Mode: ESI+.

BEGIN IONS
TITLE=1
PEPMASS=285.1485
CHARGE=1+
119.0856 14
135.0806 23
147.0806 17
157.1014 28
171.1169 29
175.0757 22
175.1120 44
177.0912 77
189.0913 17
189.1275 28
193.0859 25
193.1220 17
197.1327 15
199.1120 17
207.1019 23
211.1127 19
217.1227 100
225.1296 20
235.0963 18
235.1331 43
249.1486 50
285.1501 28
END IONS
Best ion formula, uncertain: C18H21O3+. Elutes at 329 s.
Peak assignments: 119.0856 C9H11+; 135.0806 C9H11O+; 147.0806 C10H11O+; 157.1014 C12H13+; 171.1169 C13H15+; 175.0757 C11H11O2+; 175.1120 C12H15O+; 177.0912 C11H13O2+; 189.0913 C12H13O2+ (C6H8O lost); 189.1275 C13H17O+ (C5H4O2 lost); 193.0859 C11H13O3+ (C7H8 lost); 193.1220 C12H17O2+ (C6H4O lost); 197.1327 C15H17+ (C3H4O3 lost); 199.1120 C14H15O+ (C4H6O2 lost); 207.1019 C12H15O3+ (C6H6 lost); 211.1127 C15H15O+ (C3H6O2 lost); 217.1227 C14H17O2+ (C4H4O lost); 235.1331 C14H19O3+ (C4H2 lost); 285.1501 precursor

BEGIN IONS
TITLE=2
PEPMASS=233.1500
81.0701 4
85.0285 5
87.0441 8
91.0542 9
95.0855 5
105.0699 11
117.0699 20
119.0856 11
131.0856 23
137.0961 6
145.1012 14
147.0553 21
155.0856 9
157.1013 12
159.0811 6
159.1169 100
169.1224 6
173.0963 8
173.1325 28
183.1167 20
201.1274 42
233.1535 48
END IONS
Fragments with one fitting formula: 169.1224 C10H17O2+, 137.0961 C9H13O+, 95.0855 C7H11+, 87.0441 C4H7O2+. Elutes at 323 s.

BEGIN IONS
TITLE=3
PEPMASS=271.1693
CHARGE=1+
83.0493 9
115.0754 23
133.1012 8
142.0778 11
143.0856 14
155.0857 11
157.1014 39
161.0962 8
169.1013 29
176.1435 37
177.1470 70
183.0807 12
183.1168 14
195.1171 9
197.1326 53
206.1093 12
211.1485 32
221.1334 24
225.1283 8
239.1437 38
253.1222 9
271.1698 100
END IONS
Ion formula C18H23O2+; adduct and structure open. Elutes at 464 s.
Peak assignments: 83.0493 C5H7O+; 115.0754 C6H11O2+; 133.1012 C10H13+; 142.0778 C11H10+•; 143.0856 C11H11+; 155.0857 C12H11+; 157.1014 C12H13+; 161.0962 C11H13O+; 169.1013 C13H13+; 183.0807 C13H11O+ (C5H12O lost); 183.1168 C14H15+ (C4H8O2 lost); 195.1171 C15H15+ (C3H8O2 lost); 197.1326 C15H17+ (C3H6O2 lost); 206.1093 C16H14+•; 211.1485 C16H19+ (C2H4O2 lost); 221.1334 C17H17+ (CH6O2 lost); 225.1283 C16H17O+ (C2H6O lost); 239.1437 C17H19O+ (CH4O lost); 271.1698 precursor

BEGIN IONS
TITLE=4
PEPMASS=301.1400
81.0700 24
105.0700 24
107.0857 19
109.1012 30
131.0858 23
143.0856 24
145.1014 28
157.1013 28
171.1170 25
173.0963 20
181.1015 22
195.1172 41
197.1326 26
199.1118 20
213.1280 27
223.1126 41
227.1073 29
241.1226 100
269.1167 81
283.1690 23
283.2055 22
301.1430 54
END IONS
C16H22NaO4+; most likely C16H22O4 as [M+Na]+. No structure assigned. This ion alone may not settle the call. Elutes at 461 s.
Peak assignments: 81.0700 C6H9+; 105.0700 C8H9+; 107.0857 C8H11+; 109.1012 C8H13+; 143.0856 C11H11+; 157.1013 C12H13+; 171.1170 C13H15+; 173.0963 C12H13O+; 181.1015 C14H13+; 195.1172 C15H15+; 197.1326 C15H17+; 199.1118 C14H15O+; 213.1280 C15H17O+ (CH5NaO3 lost); 223.1126 C16H15O+ (H7NaO3 lost); 227.1073 C15H15O2+ (CH7NaO2 lost); 241.1226 C16H17O2+ (H5NaO2 lost); 301.1430 precursor

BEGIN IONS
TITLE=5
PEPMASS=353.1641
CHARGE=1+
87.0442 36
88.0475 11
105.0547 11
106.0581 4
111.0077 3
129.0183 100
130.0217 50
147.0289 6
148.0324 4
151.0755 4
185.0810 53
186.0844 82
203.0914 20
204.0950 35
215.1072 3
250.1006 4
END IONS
Best ion formula, uncertain: C14H26NO9+. What was isolated is the M+1 isotope of that ion. Elutes at 335 s.

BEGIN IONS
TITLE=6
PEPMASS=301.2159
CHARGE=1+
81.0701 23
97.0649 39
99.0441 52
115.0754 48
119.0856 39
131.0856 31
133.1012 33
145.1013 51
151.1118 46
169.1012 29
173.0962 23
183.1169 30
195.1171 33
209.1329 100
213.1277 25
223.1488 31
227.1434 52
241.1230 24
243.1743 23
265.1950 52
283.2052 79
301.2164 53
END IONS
Ion formula C20H29O2+; adduct and structure open. Elutes at 415 s.
Peak assignments: 81.0701 C6H9+; 97.0649 C6H9O+; 99.0441 C5H7O2+; 115.0754 C6H11O2+; 119.0856 C9H11+; 133.1012 C10H13+; 151.1118 C10H15O+; 169.1012 C13H13+; 173.0962 C12H13O+; 183.1169 C14H15+; 213.1277 C15H17O+ (C5H12O lost); 223.1488 C17H19+ (C3H10O2 lost); 227.1434 C16H19O+ (C4H10O lost); 243.1743 C17H23O+ (C3H6O lost); 265.1950 C20H25+ (2 H2O lost); 283.2052 C20H27O+ (H2O lost); 301.2164 precursor

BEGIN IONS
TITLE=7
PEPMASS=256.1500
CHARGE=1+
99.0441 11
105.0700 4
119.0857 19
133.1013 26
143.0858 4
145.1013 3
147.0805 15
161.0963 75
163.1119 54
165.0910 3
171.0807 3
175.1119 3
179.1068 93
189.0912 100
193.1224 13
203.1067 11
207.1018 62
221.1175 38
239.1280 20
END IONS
No annotation. Elutes at 443 s.

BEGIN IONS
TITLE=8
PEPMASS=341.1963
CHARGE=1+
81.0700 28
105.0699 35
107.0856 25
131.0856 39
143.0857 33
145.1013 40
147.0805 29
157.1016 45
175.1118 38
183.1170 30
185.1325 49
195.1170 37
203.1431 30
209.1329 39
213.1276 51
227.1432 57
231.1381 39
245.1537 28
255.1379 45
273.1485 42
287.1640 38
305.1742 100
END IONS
C18H29O6+; most likely C18H28O6 as [M+H]+. No structure assigned. Elutes at 393 s.
Peak assignments: 81.0700 C6H9+; 105.0699 C8H9+; 107.0856 C8H11+; 143.0857 C11H11+; 147.0805 C10H11O+; 157.1016 C12H13+; 175.1118 C12H15O+; 183.1170 C14H15+; 185.1325 C14H17+; 195.1170 C15H15+; 203.1431 C14H19O+; 209.1329 C16H17+; 213.1276 C15H17O+; 227.1432 C16H19O+; 231.1381 C15H19O2+; 245.1537 C16H21O2+ (C2H8O4 lost); 255.1379 C17H19O2+ (CH10O4 lost); 273.1485 C17H21O3+ (CH8O3 lost); 287.1640 C18H23O3+ (3 H2O lost); 305.1742 C18H25O4+ (2 H2O lost)

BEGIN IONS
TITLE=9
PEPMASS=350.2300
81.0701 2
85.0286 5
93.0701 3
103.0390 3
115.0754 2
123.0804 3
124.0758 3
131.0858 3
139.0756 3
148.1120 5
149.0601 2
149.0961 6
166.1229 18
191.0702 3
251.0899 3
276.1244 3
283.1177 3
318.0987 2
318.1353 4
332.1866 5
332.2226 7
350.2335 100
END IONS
Fragments with one fitting formula: 166.1229 C10H16NO+, 149.0961 C10H13O+, 148.1120 C10H14N+, 139.0756 C8H11O2+, 124.0758 C7H10NO+, 123.0804 C8H11O+, 115.0754 C6H11O2+, 103.0390 C4H7O3+, 93.0701 C7H9+, 85.0286 C4H5O2+, 81.0701 C6H9+. Elutes at 336 s.

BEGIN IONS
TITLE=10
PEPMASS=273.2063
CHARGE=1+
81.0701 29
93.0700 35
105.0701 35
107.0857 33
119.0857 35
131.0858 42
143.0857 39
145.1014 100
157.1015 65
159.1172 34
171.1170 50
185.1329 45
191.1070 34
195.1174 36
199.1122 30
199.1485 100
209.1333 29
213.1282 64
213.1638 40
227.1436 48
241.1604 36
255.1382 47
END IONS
Best ion formula, uncertain: C15H29O4+. Elutes at 437 s.

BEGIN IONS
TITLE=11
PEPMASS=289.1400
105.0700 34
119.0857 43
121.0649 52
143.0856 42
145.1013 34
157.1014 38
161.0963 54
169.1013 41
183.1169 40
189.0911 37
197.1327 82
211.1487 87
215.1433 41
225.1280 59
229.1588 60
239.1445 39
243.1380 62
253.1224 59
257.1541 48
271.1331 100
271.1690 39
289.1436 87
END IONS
Fragments with one fitting formula: 121.0649 C8H9O+, 119.0857 C9H11+, 105.0700 C8H9+. Elutes at 395 s.

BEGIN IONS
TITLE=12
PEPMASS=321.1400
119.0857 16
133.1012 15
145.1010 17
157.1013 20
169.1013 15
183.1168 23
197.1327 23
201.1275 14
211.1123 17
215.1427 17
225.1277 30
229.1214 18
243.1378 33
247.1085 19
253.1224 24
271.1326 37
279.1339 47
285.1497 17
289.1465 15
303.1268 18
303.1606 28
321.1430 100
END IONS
Fragments with one fitting formula: 169.1013 C13H13+, 157.1013 C12H13+, 119.0857 C9H11+. Elutes at 319 s.

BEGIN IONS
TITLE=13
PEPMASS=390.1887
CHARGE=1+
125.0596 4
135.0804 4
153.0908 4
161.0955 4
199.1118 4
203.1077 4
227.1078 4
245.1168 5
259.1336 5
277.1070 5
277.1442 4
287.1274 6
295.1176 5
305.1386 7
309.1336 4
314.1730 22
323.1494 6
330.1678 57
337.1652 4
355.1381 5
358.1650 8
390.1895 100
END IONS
Best ion formula, uncertain: C19H29NNaO6+. Elutes at 339 s.
Peak assignments: 125.0596 C7H9O2+; 135.0804 C9H11O+; 153.0908 C9H13O2+; 161.0955 C11H13O+; 199.1118 C14H15O+; 203.1077 C13H15O2+; 245.1168 C15H17O3+; 259.1336 C16H19O3+; 277.1070 C15H17O5+; 277.1442 C16H21O4+; 287.1274 C17H19O4+; 295.1176 C15H19O6+ (C4H10NNa lost); 305.1386 C17H21O5+ (C2H8NNaO lost); 309.1336 C16H21O6+ (C3H8NNa lost); 314.1730 C17H25NNaO3+ (C2H4O3 lost); 323.1494 C17H23O6+ (C2H6NNa lost); 330.1678 C17H25NNaO4+ (C2H4O2 lost); 337.1652 C18H25O6+ (CH4NNa lost); 390.1895 precursor

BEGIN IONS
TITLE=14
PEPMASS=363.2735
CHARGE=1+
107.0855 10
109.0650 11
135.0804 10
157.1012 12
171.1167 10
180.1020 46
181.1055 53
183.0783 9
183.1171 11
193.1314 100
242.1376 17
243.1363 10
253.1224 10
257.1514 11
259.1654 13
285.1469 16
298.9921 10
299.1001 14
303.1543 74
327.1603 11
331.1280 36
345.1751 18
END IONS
Best ion formula, uncertain: C18H36N4NaO2+. This ion alone may not settle the call. Elutes at 334 s.
Peak assignments: 107.0855 C8H11+; 109.0650 C7H9O+; 135.0804 C9H11O+; 157.1012 C12H13+; 171.1167 C13H15+; 180.1020 C10H14NO2+; 181.1055 C6H14N4NaO+; 183.1171 C14H15+; 193.1314 C9H18N2NaO+

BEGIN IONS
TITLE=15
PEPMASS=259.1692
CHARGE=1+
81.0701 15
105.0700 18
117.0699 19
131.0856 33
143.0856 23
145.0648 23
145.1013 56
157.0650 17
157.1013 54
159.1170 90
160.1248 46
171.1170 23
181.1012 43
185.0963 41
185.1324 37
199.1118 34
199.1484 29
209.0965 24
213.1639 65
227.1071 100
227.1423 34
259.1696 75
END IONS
Ion formula C17H23O2+; adduct and structure open. Elutes at 407 s.
Peak assignments: 81.0701 C6H9+; 105.0700 C8H9+; 117.0699 C9H9+; 143.0856 C11H11+; 145.0648 C10H9O+; 157.0650 C11H9O+; 157.1013 C12H13+; 159.1170 C12H15+; 160.1248 C12H16+•; 171.1170 C13H15+ (C4H8O2 lost); 181.1012 C14H13+ (C3H10O2 lost); 185.0963 C13H13O+ (C4H10O lost); 185.1324 C14H17+ (C3H6O2 lost); 199.1118 C14H15O+ (C3H8O lost); 199.1484 C15H19+ (C2H4O2 lost); 213.1639 C16H21+ (CH2O2 lost); 259.1696 precursor

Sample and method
Source given for the study: environmental samples
Instrument: Q Exactive
Preparation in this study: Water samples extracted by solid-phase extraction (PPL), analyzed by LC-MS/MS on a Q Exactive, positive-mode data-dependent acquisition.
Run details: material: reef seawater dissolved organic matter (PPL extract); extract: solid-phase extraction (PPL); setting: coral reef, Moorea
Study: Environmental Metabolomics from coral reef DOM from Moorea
